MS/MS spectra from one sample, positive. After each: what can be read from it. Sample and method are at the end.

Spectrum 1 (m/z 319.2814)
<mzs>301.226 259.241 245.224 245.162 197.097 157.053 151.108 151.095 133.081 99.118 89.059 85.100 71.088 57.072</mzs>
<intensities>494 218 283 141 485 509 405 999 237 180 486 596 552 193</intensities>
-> Tentatively Triethylene Glycol Monododecyl Ether, CCCCCCCCCCCCOCCOCCOCCO or a related isomer (C18H38O4, [M+H]+). Elutes at 21.6 min.

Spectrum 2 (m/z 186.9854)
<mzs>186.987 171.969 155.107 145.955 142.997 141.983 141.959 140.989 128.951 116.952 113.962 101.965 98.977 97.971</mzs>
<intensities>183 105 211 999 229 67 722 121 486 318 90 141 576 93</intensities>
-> Likely inorganic or metal-containing ion. Elutes at 22.5 min.

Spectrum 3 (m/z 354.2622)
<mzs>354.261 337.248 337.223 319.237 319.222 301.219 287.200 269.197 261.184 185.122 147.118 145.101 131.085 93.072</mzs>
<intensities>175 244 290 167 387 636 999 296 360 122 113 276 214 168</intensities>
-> Tentative composition C20H36NO4+. Elutes at 21.3 min.
Peaks: 93.072: C7H9+; 131.085: C10H11+; 145.101: C11H13+; 147.118: C11H15+; 261.184: C17H25O2+ (C3H11NO2 lost); 287.200: C19H27O2+ (CH9NO2 lost); 301.219: C20H29O2+ (2 H2O + NH3 lost)

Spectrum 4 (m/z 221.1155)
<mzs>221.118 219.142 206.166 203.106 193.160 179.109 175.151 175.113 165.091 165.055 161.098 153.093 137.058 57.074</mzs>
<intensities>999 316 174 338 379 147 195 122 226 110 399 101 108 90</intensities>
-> Tentative composition C13H17O3+. A better scan would help confirm this. Elutes at 21.7 min.
Peaks: 153.093: C9H13O2+ (C4H4O lost); 161.098: C11H13O+ (C2H4O2 lost); 165.055: C9H9O3+ (C4H8 lost); 165.091: C10H13O2+ (C3H4O lost); 175.113: C12H15O+ (CH2O2 lost); 179.109: C11H15O2+ (C2H2O lost); 203.106: C13H15O2+ (H2O lost); 221.118: precursor

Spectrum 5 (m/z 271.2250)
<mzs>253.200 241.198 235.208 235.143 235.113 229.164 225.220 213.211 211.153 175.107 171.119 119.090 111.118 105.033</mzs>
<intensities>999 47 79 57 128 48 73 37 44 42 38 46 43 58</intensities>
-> Tentative composition C16H31O3+. A better scan would help confirm this. Elutes at 21.0 min.

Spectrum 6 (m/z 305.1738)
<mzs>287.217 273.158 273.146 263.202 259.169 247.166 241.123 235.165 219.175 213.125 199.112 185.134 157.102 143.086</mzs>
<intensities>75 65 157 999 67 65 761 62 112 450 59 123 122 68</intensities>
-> Tentative composition C18H25O4+. A better scan would help confirm this. Elutes at 21.2 min.

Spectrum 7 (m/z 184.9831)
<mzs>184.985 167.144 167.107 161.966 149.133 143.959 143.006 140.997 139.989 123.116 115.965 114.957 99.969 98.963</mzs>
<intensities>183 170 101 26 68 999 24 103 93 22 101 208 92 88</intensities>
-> Likely inorganic or metal-containing ion. Elutes at 22.8 min.

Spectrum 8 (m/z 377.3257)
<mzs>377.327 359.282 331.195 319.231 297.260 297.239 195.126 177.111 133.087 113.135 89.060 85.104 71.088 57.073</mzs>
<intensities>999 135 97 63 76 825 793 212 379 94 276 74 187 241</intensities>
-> Tentative composition C21H45O5+. A better scan would help confirm this. Elutes at 22.3 min.
Peaks: 195.126: C8H19O5+; 377.327: precursor
Candidates for C21H44O5 [M+H]+, with the chance of each: 0.32 2-[2-[2-(2-tridecoxyethoxy)ethoxy]ethoxy]ethanol, CCCCCCCCCCCCCOCCOCCOCCOCCO; 0.68 none of these

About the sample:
Mass spectrometer: TripleTOF 5600
Run type: medium control
Treatment: 1 M NaCl (optimal)
Material: culture medium
Method: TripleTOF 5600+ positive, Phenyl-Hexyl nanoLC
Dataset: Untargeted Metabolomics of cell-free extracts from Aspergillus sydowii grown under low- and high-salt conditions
Keywords: untargeted metabolomics, exometabolome, aspergillus
